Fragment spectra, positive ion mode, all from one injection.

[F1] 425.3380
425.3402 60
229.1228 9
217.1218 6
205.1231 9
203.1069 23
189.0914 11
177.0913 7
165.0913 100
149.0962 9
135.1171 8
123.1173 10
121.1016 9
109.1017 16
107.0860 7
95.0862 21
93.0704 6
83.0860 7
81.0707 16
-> By mass alone: 135.1171 C10H15+, 123.1173 C9H15+, 121.1016 C9H13+, 109.1017 C8H13+, 107.0860 C8H11+, 95.0862 C7H11+, 93.0704 C7H9+, 83.0860 C6H11+, 81.0707 C6H9+. RT 10.5 min.

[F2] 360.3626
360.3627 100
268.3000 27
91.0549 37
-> Tentatively Cetalkonium, CCCCCCCCCCCCCCCC[N+](C)(C)Cc1ccccc1 or a related isomer (C25H46N, [M]+). (p = 0.60). RT 10.5 min.
Structure candidates for C25H46N [M]+, most likely first: Cetalkonium, CCCCCCCCCCCCCCCC[N+](C)(C)Cc1ccccc1 (0.60) | benzyl(trihexyl)azanium, CCCCCC[N+](CCCCCC)(CCCCCC)Cc1ccccc1 (0.04) | other (0.36)
Fragment ions: 91.0549 = C7H7+ | 268.3000 = C18H38N+ (C7H8 lost) | 360.3627 = C25H46N+ precursor

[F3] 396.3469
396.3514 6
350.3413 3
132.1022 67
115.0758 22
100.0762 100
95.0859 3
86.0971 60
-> Tentatively the lipid FA 18:1 amide of leucine (C24H45NO3, [M+H]+). (p = 0.68). RT 10.7 min.
Fragment ions: 86.0971 = C5H12N+ | 100.0762 = C5H10NO+ | 115.0758 = C6H11O2+ | 132.1022 = C6H14NO2+ | 396.3514 = C24H46NO3+ precursor

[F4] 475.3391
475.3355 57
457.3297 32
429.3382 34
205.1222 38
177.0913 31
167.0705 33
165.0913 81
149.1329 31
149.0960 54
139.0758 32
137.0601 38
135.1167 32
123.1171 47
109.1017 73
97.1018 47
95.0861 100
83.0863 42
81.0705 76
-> Losses from the precursor: H2O to 457.3297. Candidate ion formulas, none certain: C24H47N2O7+, score 0.55. If right, neutral C24H46N2O7, [M+H]+. Under C24H47N2O7+: fragments: 457.3297 C24H45N2O6+, 205.1222 C13H17O2+, 177.0913 C11H13O2+, 167.0705 C9H11O3+, 165.0913 C10H13O2+, 149.1329 C11H17+, 149.0960 C10H13O+, 139.0758 C8H11O2+, 137.0601 C8H9O2+, 135.1167 C10H15+, 123.1171 C9H15+, 109.1017 C8H13+, 97.1018 C7H13+, 95.0861 C7H11+, 83.0863 C6H11+, 81.0705 C6H9+. RT 10.7 min.

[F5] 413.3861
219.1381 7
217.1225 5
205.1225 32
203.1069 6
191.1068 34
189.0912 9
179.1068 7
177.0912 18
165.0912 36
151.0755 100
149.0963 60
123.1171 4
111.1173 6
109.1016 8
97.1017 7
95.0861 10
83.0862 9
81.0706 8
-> By mass alone: 149.0963 C10H13O+, 111.1173 C8H15+, 109.1016 C8H13+, 97.1017 C7H13+, 95.0861 C7H11+, 83.0862 C6H11+, 81.0706 C6H9+. Candidate ion formulas, none certain: C23H49N4O2+, score 0.14. RT 10.7 min.

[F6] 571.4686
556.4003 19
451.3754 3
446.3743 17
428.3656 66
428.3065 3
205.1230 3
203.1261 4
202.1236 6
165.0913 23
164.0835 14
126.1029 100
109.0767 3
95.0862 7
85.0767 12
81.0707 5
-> By mass alone: 126.1029 C6H12N3+, 95.0862 C7H11+, 85.0767 C4H9N2+. RT 10.9 min.

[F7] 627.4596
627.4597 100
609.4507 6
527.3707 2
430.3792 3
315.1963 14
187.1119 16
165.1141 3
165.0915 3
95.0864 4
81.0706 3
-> Best ion formula, uncertain: C37H64NaO6+. Another ion of the same compound would help confirm this. (p = 0.70). RT 11.1 min.
Fragment ions: 81.0706 = C6H9+ | 95.0864 = C7H11+ | 165.0915 = C10H13O2+ | 187.1119 = C13H15O+ | 315.1963 = C20H27O3+ | 527.3707 = C31H52NaO5+ | 609.4507 = C37H62NaO5+ (H2O lost) | 627.4597 = C37H64NaO6+ precursor

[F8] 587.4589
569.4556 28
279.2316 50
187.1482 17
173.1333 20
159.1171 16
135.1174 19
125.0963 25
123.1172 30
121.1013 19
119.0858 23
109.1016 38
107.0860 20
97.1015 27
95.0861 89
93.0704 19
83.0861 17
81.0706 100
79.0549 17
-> By mass alone: 173.1333 C13H17+, 159.1171 C12H15+, 135.1174 C10H15+, 125.0963 C8H13O+, 123.1172 C9H15+, 121.1013 C9H13+, 119.0858 C9H11+, 109.1016 C8H13+, 107.0860 C8H11+, 97.1015 C7H13+, 95.0861 C7H11+, 93.0704 C7H9+, 83.0861 C6H11+, 81.0706 C6H9+, 79.0549 C6H7+. Candidate ion formulas, none certain: C39H59N2O2+, score 0.13; C37H64O3P+, score 0.09. RT 11.1 min.

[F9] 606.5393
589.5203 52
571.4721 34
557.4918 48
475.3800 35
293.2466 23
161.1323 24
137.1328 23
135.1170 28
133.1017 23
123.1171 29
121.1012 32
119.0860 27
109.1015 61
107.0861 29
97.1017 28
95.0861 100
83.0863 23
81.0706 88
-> By mass alone: 161.1323 C12H17+, 137.1328 C10H17+, 135.1170 C10H15+, 133.1017 C10H13+, 123.1171 C9H15+, 121.1012 C9H13+, 119.0860 C9H11+, 109.1015 C8H13+, 107.0861 C8H11+, 97.1017 C7H13+, 95.0861 C7H11+, 83.0863 C6H11+, 81.0706 C6H9+. RT 11.2 min.

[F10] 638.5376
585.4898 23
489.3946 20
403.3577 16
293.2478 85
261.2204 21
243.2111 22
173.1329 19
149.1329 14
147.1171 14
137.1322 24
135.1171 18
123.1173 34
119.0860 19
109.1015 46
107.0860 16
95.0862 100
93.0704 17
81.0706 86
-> Ion C38H72NO6+, likely [M+NH4]+ of C38H68O6; structure open. (p = 0.79). RT 11.2 min.
Fragment ions: 81.0706 = C6H9+ | 93.0704 = C7H9+ | 95.0862 = C7H11+ | 107.0860 = C8H11+ | 109.1015 = C8H13+ | 119.0860 = C9H11+ | 123.1173 = C9H15+ | 135.1171 = C10H15+ | 137.1322 = C10H17+ | 147.1171 = C11H15+ | 149.1329 = C11H17+ | 173.1329 = C13H17+ | 243.2111 = C18H27+ | 293.2478 = C19H33O2+ | 403.3577 = C27H47O2+ | 585.4898 = C38H65O4+ (2 H2O + NH3 lost)

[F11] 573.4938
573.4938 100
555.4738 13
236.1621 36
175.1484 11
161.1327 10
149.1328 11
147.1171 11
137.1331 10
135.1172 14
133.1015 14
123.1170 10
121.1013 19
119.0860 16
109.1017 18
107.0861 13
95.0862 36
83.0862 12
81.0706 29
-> By mass alone: 161.1327 C12H17+, 149.1328 C11H17+, 147.1171 C11H15+, 137.1331 C10H17+, 135.1172 C10H15+, 133.1015 C10H13+, 123.1170 C9H15+, 121.1013 C9H13+, 119.0860 C9H11+, 109.1017 C8H13+, 107.0861 C8H11+, 95.0862 C7H11+, 83.0862 C6H11+, 81.0706 C6H9+. RT 11.3 min.

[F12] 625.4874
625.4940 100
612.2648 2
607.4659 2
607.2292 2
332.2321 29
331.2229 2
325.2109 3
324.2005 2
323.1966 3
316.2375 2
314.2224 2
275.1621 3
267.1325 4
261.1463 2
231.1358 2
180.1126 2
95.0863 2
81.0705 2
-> By mass alone: 95.0863 C7H11+, 81.0705 C6H9+. RT 11.5 min.

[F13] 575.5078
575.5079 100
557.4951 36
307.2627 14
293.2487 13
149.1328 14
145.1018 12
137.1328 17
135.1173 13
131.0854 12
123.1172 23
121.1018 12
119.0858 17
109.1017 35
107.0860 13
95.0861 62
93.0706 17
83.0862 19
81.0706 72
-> By mass alone: 149.1328 C11H17+, 145.1018 C11H13+, 137.1328 C10H17+, 135.1173 C10H15+, 131.0854 C10H11+, 123.1172 C9H15+, 121.1018 C9H13+, 119.0858 C9H11+, 109.1017 C8H13+, 107.0860 C8H11+, 95.0861 C7H11+, 93.0706 C7H9+, 83.0862 C6H11+, 81.0706 C6H9+. Candidate ion formulas, none certain: C34H71O4S+, score 0.20. RT 11.5 min.

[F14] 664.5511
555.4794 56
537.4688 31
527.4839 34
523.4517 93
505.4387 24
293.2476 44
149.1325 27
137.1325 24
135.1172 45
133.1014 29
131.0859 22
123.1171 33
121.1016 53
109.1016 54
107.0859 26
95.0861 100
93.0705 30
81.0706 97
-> Ion C40H74NO6+, likely [M+NH4]+ of C40H70O6; structure open. (p = 0.84). RT 11.6 min.
Fragment ions: 81.0706 = C6H9+ | 93.0705 = C7H9+ | 95.0861 = C7H11+ | 107.0859 = C8H11+ | 109.1016 = C8H13+ | 121.1016 = C9H13+ | 123.1171 = C9H15+ | 131.0859 = C10H11+ | 133.1014 = C10H13+ | 135.1172 = C10H15+ | 137.1325 = C10H17+ | 149.1325 = C11H17+ | 293.2476 = C19H33O2+ | 527.4839 = C36H63O2+ | 537.4688 = C37H61O2+ | 555.4794 = C37H63O3+

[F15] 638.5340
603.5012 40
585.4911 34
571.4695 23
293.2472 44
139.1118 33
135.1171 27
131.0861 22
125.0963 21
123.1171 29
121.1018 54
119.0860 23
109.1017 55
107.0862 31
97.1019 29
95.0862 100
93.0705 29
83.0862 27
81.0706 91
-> Ion C38H72NO6+, likely [M+NH4]+ of C38H68O6; structure open. (p = 0.78). RT 11.7 min.
Fragment ions: 81.0706 = C6H9+ | 83.0862 = C6H11+ | 93.0705 = C7H9+ | 95.0862 = C7H11+ | 97.1019 = C7H13+ | 107.0862 = C8H11+ | 109.1017 = C8H13+ | 119.0860 = C9H11+ | 121.1018 = C9H13+ | 123.1171 = C9H15+ | 125.0963 = C8H13O+ | 131.0861 = C10H11+ | 135.1171 = C10H15+ | 139.1118 = C9H15O+ | 293.2472 = C19H33O2+ | 585.4911 = C38H65O4+ (2 H2O + NH3 lost) | 603.5012 = C38H67O5+ (H2O + NH3 lost)

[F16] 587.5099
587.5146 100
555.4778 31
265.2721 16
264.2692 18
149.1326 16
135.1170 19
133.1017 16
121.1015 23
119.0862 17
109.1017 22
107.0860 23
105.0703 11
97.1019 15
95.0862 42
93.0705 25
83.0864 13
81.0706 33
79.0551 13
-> By mass alone: 149.1326 C11H17+, 135.1170 C10H15+, 133.1017 C10H13+, 121.1015 C9H13+, 119.0862 C9H11+, 109.1017 C8H13+, 107.0860 C8H11+, 105.0703 C8H9+, 97.1019 C7H13+, 95.0862 C7H11+, 93.0705 C7H9+, 83.0864 C6H11+, 81.0706 C6H9+, 79.0551 C6H7+. RT 11.9 min.

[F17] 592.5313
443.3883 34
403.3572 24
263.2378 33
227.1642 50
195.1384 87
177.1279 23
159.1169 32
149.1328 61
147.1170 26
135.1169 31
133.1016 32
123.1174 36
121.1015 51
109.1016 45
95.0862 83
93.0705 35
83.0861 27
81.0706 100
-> Candidate ion formulas, none certain: C37H70NO4+, score 0.89. If right, neutral C37H66O4, [M+NH4]+. Under C37H70NO4+: fragments: 403.3572 C27H47O2+, 263.2378 C18H31O+, 227.1642 C13H23O3+, 195.1384 C12H19O2+, 177.1279 C12H17O+, 159.1169 C12H15+, 149.1328 C11H17+, 147.1170 C11H15+, 135.1169 C10H15+, 133.1016 C10H13+, 123.1174 C9H15+, 121.1015 C9H13+, 109.1016 C8H13+, 95.0862 C7H11+, 93.0705 C7H9+, 83.0861 C6H11+, 81.0706 C6H9+. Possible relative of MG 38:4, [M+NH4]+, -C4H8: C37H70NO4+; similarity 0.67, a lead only. RT 11.9 min.

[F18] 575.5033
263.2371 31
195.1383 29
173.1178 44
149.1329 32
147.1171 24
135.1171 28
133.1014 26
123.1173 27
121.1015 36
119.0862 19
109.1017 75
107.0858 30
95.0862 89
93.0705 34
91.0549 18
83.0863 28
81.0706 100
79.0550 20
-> Ion C37H67O4+, likely [M+H-H2O]+ of C37H68O5; structure open. This scan alone may not settle the call. (p = 0.82). RT 12.0 min.
Fragment ions: 79.0550 = C6H7+ | 81.0706 = C6H9+ | 83.0863 = C6H11+ | 91.0549 = C7H7+ | 93.0705 = C7H9+ | 95.0862 = C7H11+ | 107.0858 = C8H11+ | 109.1017 = C8H13+ | 119.0862 = C9H11+ | 121.1015 = C9H13+ | 123.1173 = C9H15+ | 133.1014 = C10H13+ | 135.1171 = C10H15+ | 147.1171 = C11H15+ | 149.1329 = C11H17+ | 173.1178 = C9H17O3+ | 195.1383 = C12H19O2+ | 263.2371 = C18H31O+

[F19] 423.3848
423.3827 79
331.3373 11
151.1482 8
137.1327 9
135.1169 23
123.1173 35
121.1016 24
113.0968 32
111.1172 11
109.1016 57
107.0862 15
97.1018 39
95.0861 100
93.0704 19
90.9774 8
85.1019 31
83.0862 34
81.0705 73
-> Tentatively the lipid MG 24:1 (C27H52O4, [M+H-H2O]+). (p = 0.53). RT 12.0 min.
Fragment ions: 81.0705 = C6H9+ | 83.0862 = C6H11+ | 85.1019 = C6H13+ | 93.0704 = C7H9+ | 95.0861 = C7H11+ | 97.1018 = C7H13+ | 107.0862 = C8H11+ | 109.1016 = C8H13+ | 111.1172 = C8H15+ | 113.0968 = C7H13O+ | 121.1016 = C9H13+ | 123.1173 = C9H15+ | 135.1169 = C10H15+ | 137.1327 = C10H17+ | 151.1482 = C11H19+ | 331.3373 = C24H43+ (C3H8O3 lost) | 423.3827 = C27H51O3+ precursor

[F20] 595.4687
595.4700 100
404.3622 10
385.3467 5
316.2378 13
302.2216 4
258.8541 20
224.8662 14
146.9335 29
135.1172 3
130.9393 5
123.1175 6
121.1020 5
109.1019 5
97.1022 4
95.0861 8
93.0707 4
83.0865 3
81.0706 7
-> By mass alone: 135.1172 C10H15+, 123.1175 C9H15+, 121.1020 C9H13+, 109.1019 C8H13+, 95.0861 C7H11+, 93.0707 C7H9+, 81.0706 C6H9+. RT 12.3 min.

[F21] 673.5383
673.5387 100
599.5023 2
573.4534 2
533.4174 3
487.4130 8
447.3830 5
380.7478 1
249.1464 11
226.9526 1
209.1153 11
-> Best ion formula, uncertain: C40H74NaO6+. (p = 0.66). RT 12.4 min.
Fragment ions: 209.1153 = C10H18NaO3+ | 249.1464 = C13H22NaO3+ | 487.4130 = C30H56NaO3+ | 533.4174 = C31H58NaO5+ | 673.5387 = C40H74NaO6+ precursor

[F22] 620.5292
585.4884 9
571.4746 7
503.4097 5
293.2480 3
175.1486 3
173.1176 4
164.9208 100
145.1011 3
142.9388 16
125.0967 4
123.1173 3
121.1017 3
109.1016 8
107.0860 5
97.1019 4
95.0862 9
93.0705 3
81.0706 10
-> By mass alone: 109.1016 C8H13+, 95.0862 C7H11+, 81.0706 C6H9+. RT 12.7 min.

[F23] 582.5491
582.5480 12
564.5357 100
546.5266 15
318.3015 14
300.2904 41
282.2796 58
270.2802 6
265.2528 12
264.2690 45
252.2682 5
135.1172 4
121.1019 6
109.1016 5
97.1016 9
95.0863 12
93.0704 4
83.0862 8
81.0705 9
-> Tentatively the lipid Cer 36:1;O3 (C36H71NO4, [M+H]+). (p = 0.55). RT 12.7 min.
Fragment ions: 81.0705 = C6H9+ | 83.0862 = C6H11+ | 93.0704 = C7H9+ | 95.0863 = C7H11+ | 97.1016 = C7H13+ | 109.1016 = C8H13+ | 121.1019 = C9H13+ | 252.2682 = C17H34N+ | 264.2690 = C18H34N+ | 265.2528 = C18H33O+ | 270.2802 = C17H36NO+ | 282.2796 = C18H36NO+ | 300.2904 = C18H38NO2+ | 318.3015 = C18H40NO3+ | 546.5266 = C36H68NO2+ (2 H2O lost) | 564.5357 = C36H70NO3+ (H2O lost) | 582.5480 = C36H72NO4+ precursor

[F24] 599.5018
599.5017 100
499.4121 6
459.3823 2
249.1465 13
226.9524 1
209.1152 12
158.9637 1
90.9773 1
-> Candidate ion formulas, none certain: C37H68NaO4+, score 0.11. RT 12.7 min.

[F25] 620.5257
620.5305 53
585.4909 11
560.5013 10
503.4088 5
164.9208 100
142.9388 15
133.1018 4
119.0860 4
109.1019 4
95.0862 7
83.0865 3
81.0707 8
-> Losses from the precursor: H2O + NH3 to 585.4909. By mass alone: 95.0862 C7H11+, 81.0707 C6H9+. RT 13.0 min.

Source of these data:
Organism or sample type: Mus musculus
Acquired on: Q Exactive
Study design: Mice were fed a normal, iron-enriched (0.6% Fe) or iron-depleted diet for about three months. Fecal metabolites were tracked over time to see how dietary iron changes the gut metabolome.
Sample: extract: methanol-water (4:1); method: C18 reverse phase, positive ESI, Q Exactive; health: healthy; material: feces
Project: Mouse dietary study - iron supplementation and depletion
